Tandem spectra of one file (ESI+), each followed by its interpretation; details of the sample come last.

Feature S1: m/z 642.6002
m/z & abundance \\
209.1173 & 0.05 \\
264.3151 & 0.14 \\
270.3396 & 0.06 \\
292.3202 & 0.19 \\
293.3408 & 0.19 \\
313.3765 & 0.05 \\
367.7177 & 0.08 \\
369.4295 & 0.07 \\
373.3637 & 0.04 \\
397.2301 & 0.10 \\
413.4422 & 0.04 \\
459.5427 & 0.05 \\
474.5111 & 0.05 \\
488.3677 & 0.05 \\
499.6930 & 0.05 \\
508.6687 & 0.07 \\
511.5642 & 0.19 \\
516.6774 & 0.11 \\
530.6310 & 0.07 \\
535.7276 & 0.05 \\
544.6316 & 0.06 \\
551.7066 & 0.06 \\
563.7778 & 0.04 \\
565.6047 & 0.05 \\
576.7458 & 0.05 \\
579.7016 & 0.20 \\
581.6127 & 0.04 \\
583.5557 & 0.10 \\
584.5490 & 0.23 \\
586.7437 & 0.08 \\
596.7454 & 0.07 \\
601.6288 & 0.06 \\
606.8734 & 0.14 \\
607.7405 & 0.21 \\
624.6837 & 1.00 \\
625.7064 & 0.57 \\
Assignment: Reads as inorganic or metal-containing ion. RT = 65.4 min

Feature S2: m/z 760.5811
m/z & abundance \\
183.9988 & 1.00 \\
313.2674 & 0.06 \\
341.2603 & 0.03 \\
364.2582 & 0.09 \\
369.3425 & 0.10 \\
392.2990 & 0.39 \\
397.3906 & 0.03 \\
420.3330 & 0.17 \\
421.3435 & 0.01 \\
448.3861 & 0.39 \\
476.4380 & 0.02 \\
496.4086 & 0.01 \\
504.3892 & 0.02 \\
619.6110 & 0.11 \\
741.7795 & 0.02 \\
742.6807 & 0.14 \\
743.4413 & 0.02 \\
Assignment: Best ion formula, uncertain: C42H83NO8P+. This scan alone may not settle the call. RT = 65.4 min

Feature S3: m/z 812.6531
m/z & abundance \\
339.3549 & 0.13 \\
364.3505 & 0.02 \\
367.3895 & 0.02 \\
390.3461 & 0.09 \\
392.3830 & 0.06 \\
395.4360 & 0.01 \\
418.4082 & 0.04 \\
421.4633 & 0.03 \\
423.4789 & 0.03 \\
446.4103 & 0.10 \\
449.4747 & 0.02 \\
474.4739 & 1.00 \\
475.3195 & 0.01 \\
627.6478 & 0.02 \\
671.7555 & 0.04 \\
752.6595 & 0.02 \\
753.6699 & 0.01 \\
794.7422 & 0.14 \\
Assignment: Ion formula C47H91NO7P+; adduct and structure open. This scan alone may not settle the call. RT = 65.1 min

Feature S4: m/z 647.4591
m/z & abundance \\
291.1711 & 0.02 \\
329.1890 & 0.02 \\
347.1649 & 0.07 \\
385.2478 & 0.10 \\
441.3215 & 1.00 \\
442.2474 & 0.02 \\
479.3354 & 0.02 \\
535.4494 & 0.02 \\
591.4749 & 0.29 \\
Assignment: Ion formula C42H64O3P+; adduct and structure open. This scan alone may not settle the call. RT = 65.5 min

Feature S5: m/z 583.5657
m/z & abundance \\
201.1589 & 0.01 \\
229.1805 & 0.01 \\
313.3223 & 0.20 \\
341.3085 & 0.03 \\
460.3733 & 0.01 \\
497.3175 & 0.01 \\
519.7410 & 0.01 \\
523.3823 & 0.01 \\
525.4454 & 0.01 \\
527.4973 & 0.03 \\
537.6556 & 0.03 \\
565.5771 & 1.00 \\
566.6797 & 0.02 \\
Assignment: Reads as inorganic or metal-containing ion. RT = 65.3 min

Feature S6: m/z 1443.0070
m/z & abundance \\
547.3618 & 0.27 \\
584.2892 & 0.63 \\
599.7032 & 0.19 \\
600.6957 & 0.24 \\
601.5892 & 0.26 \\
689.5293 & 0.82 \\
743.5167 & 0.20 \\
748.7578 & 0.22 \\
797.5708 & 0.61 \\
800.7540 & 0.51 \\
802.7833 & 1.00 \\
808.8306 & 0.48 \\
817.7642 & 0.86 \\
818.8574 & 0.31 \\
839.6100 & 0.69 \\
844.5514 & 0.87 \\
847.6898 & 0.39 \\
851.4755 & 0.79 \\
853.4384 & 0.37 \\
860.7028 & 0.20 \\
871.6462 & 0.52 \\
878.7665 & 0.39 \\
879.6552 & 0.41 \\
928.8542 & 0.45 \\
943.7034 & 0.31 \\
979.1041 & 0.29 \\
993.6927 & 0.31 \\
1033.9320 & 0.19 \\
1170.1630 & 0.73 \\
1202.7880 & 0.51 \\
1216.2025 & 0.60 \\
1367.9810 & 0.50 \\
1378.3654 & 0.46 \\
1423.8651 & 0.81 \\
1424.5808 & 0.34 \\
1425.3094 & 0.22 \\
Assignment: Best ion formula, uncertain: C79H146NO17P2+. Some main peaks are unassigned, so the spectrum may be mixed. RT = 65.0 min

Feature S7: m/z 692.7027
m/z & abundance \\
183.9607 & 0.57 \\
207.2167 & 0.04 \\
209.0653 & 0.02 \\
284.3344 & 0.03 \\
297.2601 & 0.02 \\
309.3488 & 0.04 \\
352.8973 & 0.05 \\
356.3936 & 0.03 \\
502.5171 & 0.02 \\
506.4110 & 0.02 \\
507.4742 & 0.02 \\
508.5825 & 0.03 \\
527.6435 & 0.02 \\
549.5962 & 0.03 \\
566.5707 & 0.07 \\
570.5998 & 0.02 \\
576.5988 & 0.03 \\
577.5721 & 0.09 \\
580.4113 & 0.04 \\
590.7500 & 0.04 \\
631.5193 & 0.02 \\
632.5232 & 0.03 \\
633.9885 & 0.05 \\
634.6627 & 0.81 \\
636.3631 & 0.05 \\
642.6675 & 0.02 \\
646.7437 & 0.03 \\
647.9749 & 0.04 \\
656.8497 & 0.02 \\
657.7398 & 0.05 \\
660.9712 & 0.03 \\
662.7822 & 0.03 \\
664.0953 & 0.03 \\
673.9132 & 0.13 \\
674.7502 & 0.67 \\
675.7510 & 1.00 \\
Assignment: Reads as inorganic or metal-containing ion. RT = 65.5 min

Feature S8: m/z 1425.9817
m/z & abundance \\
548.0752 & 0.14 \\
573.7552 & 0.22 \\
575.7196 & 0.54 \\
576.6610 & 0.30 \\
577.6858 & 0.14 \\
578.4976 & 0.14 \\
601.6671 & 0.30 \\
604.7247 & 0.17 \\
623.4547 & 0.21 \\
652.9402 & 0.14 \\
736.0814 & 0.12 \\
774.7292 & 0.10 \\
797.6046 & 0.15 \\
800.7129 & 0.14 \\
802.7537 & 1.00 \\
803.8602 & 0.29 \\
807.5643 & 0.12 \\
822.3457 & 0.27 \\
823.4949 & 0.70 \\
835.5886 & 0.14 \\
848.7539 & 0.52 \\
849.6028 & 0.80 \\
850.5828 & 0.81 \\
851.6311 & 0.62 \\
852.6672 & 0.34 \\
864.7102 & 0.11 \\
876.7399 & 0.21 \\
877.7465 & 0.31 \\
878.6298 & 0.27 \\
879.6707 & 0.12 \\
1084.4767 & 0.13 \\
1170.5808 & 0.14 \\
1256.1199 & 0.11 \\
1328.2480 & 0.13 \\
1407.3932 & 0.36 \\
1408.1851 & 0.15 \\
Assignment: Best ion formula, uncertain: C79H143O17P2+. Another ion of the same compound would help confirm this. Some main peaks are unassigned, so the spectrum may be mixed. RT = 65.1 min

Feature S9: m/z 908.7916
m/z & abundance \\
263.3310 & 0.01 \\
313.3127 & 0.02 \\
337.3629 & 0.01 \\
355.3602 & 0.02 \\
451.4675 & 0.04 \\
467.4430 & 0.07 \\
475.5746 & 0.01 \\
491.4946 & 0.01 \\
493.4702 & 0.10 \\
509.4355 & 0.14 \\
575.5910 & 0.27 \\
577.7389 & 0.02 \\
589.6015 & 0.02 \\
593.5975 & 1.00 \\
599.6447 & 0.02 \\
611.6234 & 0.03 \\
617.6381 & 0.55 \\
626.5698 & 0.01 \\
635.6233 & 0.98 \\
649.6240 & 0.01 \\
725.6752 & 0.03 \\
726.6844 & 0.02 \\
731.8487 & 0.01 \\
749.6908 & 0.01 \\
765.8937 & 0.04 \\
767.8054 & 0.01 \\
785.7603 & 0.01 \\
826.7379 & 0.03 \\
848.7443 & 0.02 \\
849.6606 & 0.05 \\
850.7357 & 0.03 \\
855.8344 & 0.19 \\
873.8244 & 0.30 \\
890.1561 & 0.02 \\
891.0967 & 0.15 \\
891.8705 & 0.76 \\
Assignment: Best ion formula, uncertain: C55H106NO8+. This scan alone may not settle the call. Some main peaks are unassigned, so the spectrum may be mixed. RT = 65.5 min

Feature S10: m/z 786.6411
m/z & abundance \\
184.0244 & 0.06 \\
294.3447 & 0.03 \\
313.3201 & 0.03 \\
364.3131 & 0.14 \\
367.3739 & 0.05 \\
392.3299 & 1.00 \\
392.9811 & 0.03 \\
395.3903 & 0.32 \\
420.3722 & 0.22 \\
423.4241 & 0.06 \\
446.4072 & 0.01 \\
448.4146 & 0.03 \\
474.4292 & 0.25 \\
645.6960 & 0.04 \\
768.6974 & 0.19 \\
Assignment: A weak lead: PE O-40:2, C45H88NO7P, [M+H]+. This scan alone may not settle the call. RT = 65.1 min.
Peak formulas, by exact mass: 395.3903: C26H51O2+; 392.3299: C21H47NO3P+

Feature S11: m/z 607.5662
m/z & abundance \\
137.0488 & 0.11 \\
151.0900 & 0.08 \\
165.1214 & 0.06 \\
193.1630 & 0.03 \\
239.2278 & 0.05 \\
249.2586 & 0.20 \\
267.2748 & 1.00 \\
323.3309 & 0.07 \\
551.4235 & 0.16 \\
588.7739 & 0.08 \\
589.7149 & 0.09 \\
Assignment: Best ion formula, uncertain: C39H75O4+. RT = 65.2 min

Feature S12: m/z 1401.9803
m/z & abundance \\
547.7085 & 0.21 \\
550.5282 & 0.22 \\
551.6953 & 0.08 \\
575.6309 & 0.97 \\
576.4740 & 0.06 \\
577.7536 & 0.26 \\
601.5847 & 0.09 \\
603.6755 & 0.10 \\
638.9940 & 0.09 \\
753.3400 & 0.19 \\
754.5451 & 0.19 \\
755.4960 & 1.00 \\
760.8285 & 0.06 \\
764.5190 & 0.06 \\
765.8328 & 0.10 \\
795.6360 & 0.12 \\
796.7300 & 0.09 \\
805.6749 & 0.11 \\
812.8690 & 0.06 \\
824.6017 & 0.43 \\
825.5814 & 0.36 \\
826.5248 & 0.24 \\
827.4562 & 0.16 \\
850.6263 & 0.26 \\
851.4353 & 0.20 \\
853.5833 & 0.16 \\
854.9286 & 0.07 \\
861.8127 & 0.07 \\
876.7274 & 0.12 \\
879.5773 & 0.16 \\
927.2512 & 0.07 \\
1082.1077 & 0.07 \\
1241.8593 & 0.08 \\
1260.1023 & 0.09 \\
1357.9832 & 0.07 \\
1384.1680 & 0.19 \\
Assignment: Best ion formula, uncertain: C77H143O17P2+. Another ion of the same compound would help confirm this. Some main peaks are unassigned, so the spectrum may be mixed. RT = 65.6 min

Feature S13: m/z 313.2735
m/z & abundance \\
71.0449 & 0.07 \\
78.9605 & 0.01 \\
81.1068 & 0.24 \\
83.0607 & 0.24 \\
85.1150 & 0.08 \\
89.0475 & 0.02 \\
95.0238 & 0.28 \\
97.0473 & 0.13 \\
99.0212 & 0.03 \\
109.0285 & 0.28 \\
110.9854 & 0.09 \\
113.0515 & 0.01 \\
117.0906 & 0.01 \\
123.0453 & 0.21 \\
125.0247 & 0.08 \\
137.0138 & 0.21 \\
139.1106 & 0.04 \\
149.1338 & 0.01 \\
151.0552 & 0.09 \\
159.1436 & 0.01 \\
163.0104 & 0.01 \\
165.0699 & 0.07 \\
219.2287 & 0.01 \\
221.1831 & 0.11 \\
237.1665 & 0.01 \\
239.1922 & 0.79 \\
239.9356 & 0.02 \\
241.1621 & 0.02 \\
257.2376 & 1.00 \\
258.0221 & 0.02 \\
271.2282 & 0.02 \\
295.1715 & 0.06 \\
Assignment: Low-mass fragments fit 109.0285 C6H5O2+, 95.0238 C4H3N2O+, 83.0607 C4H7N2+. No confident formula. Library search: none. RT = 65.3 min

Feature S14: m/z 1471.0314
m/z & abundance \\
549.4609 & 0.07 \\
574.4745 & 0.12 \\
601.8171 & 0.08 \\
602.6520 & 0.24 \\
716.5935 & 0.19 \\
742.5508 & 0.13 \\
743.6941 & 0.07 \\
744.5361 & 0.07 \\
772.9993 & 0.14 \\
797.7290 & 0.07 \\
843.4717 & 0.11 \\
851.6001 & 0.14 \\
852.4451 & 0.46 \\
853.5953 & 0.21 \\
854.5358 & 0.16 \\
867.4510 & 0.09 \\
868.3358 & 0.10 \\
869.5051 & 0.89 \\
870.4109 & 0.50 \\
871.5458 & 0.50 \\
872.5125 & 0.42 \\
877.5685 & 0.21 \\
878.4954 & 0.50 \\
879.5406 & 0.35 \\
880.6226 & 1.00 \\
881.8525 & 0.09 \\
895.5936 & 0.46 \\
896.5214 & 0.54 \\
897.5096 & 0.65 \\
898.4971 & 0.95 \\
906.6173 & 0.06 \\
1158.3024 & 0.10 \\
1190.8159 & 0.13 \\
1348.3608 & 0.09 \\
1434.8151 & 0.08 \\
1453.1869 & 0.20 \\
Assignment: Best ion formula, uncertain: C81H150NO17P2+. This scan alone may not settle the call. Some main peaks are unassigned, so the spectrum may be mixed. RT = 65.5 min

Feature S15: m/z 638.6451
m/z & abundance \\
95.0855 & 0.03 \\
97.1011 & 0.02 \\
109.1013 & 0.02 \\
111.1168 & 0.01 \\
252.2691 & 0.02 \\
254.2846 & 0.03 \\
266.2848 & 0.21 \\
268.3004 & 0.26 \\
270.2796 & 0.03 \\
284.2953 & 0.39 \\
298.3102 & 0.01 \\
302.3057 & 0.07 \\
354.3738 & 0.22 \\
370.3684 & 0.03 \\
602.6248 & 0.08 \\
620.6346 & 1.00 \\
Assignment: Probably Cer 41:0;O2, C41H83NO3, as [M+H]+. RT = 65.4 min.
Peak formulas, by exact mass: 620.6346: C41H82NO2+ (loss of H2O); 602.6248: C41H80NO+ (loss of 2 H2O); 354.3738: C23H48NO+; 302.3057: C18H40NO2+; 284.2953: C18H38NO+; 268.3004: C18H38N+; 266.2848: C18H36N+

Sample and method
Species: Homo sapiens
Acquired on: LTQ Orbitrap Velos
Sample metadata: time: 18 hours; treatment: mock infection; material: Calu-3 2B4 cells; method: lipidomics, positive mode
Study: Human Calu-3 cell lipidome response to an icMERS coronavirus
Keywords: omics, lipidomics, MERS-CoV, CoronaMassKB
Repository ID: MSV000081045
